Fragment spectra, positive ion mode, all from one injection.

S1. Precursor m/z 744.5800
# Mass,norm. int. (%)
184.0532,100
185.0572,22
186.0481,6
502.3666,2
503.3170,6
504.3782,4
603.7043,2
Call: Tentative composition C42H81NO7P+. What was isolated is the M+2 isotope of that ion. Retention 1202 s.

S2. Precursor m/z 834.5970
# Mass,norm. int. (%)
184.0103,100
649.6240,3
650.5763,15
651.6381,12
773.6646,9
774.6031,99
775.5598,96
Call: Tentative composition C48H85NO8P+. This scan alone may not settle the call. Retention 1203 s.

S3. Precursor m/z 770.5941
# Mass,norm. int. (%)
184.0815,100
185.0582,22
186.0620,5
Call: Tentative composition C44H83NO7P+. What was isolated is the M+2 isotope of that ion. Retention 1209 s.

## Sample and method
Sample origin: Homo sapiens
Acquired on: LTQ Velos ETD
Material: blood plasma
Clinical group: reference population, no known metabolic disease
Method: LC-MS/MS lipidomics positive mode
Study: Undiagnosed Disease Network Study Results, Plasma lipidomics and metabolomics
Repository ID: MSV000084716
